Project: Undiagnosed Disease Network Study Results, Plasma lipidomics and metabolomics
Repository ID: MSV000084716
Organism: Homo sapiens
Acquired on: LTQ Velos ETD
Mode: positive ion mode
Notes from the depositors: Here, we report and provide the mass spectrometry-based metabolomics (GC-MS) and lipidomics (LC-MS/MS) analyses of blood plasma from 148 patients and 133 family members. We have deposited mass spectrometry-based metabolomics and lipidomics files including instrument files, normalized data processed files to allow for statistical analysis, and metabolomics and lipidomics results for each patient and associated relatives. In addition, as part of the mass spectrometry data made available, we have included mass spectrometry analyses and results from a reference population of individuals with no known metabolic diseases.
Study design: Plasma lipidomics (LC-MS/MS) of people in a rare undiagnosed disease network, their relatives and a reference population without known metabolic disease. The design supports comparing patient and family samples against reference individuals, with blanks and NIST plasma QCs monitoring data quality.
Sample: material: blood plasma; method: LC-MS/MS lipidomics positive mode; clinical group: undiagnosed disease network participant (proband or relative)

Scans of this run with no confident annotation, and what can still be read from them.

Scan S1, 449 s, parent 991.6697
496.3227 100
599.4131 29
478.3358 18
510.3450 7 C25H54NO5P2+
497.2643 2
Ion formula C48H101N2O14P2+; adduct and structure open. This scan alone may not settle the call. (p = 0.96)

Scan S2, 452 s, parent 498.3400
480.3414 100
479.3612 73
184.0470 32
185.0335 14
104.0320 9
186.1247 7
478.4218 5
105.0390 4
Tentative composition C27H48NO7+. This scan alone may not settle the call. Much of the strong signal is not assigned to this ion.

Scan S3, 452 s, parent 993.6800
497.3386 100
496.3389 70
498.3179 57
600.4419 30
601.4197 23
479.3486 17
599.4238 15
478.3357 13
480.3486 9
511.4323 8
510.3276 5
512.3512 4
Tentative composition C48H101N2O14P2+. What was isolated is the M+2 isotope of that ion. (p = 0.68)

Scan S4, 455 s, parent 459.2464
459.2474 100 precursor
146.9816 23 C2H5NaO4P+
313.2732 18 C19H37O3+
415.2221 3
[M+Na]+ of C21H41O7P; a weak lead is C=COP(=O)(O)OCC(O)COC(=O)CCCCCCCCCCCCCCC or something close to it. Likely class: Glycerophospholipids. (p = 0.51).
Candidates for C21H41O7P [M+Na]+, with the chance of each: 25% C=COP(=O)(O)OCC(O)COC(=O)CCCCCCCCCCCCCCC; 10% CCCCCCCCCCCCCCCC(=O)OCC(O)COP1(=O)OCCO1 (in silico); 65% something else

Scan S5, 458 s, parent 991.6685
496.3170 100 C27H47NO5P+
599.4293 29
478.3186 18 C24H50NO4P2+
510.4300 8 C34H56NO2+
Ion formula C48H101N2O14P2+; adduct and structure open. This scan alone may not settle the call. (p = 0.97)

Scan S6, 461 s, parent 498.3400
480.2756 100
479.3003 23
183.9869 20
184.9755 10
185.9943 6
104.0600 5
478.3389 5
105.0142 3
Tentative composition C27H48NO7+. This scan alone may not settle the call. Much of the strong signal is not assigned to this ion.

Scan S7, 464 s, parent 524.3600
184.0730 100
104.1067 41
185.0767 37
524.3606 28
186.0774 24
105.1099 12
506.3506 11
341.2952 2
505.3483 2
Ion formula C26H53NO7P+; adduct and structure open. Likely class: Glycerophospholipids. What was isolated is the M+2 isotope of that ion. (p = 0.97)

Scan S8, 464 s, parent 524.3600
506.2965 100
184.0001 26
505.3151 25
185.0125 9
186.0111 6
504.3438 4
Ion formula C26H53NO7P+; adduct and structure open. What was isolated is the M+2 isotope of that ion.

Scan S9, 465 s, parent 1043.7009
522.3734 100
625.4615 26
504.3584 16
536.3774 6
Ion formula C52H105N2O14P2+; adduct and structure open. This scan alone may not settle the call. Much of the strong signal is not assigned to this ion.

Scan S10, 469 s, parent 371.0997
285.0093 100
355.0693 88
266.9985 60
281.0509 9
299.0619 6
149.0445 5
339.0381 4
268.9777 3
Reads as siloxane background ion. This scan alone may not settle the call. (p = 0.93)

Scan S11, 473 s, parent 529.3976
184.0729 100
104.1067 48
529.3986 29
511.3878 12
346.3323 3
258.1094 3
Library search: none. Ranked ion formulas (unconfirmed): C32H53N2O4+, score 0.80; C25H58N2O7P+, score 0.17. If right, neutral C32H52N2O4, [M+H]+. Assuming C32H53N2O4+: fragments: 511.3878 C32H51N2O3+, 104.1067 C5H14NO+. Mass differences fit H2O to 511.3878.

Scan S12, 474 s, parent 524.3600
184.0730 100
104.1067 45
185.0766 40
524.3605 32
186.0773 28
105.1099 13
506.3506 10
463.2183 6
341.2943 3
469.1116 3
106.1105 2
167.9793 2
Ion formula C26H53NO7P+; adduct and structure open. Likely class: Glycerophospholipids. What was isolated is the M+2 isotope of that ion. (p = 0.97)

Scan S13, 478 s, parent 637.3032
581.2423 100 C29H43O8P2+
525.1794 36 C25H35O8P2+
393.0860 15 C15H23O8P2+
637.3051 14 precursor
337.0233 6 C11H15O8P2+
469.1158 4 C21H27O8P2+
Tentative composition C33H51O8P2+. This ion alone may not settle the call. (p = 0.68)

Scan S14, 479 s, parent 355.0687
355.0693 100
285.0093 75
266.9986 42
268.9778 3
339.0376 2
Reads as siloxane background ion. (p = 0.95)

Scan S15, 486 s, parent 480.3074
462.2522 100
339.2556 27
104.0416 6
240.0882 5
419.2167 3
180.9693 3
Ion formula C23H47NO7P+; adduct and structure open. This scan alone may not settle the call. Much of the strong signal is not assigned to this ion.

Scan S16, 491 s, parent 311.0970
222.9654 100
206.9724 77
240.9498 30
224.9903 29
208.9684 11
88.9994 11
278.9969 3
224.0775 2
Reads as siloxane background ion. This scan alone may not settle the call. (p = 0.93)

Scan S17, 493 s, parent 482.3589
104.1067 100 C5H14NO+
482.3599 63 precursor
184.0731 20 C5H15NO4P+
124.9997 4
Probably LPC O-16:0, C24H52NO6P, as [M+H]+. (p = 0.84)

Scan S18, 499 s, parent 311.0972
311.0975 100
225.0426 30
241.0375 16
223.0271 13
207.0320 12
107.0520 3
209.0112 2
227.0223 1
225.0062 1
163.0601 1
Reads as siloxane background ion. (p = 0.95)

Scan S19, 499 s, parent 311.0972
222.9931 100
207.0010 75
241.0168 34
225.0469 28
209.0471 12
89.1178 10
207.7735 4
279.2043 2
Reads as siloxane background ion. This scan alone may not settle the call. (p = 0.93)

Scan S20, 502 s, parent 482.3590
104.1067 100 C5H14NO+
482.3595 59 precursor
184.0731 21 C5H15NO4P+
124.9997 4
Probably LPC O-16:0, C24H52NO6P, as [M+H]+. (p = 0.84)

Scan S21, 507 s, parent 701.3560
401.2086 100 C20H34O6P+
245.0937 38 C11H18O4P+
241.0626 22 C11H14O4P+
189.0312 14 C7H10O4P+
402.2118 5
301.1562 3
371.1981 2
345.1461 2
Tentative composition C35H59O10P2+. (p = 0.75)

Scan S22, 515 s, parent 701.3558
401.2083 100 C20H34O6P+
245.0935 37 C11H18O4P+
241.0623 21 C11H14O4P+
189.0310 14 C7H10O4P+
301.1559 3
371.1978 2
Tentative composition C35H59O10P2+. (p = 0.75)
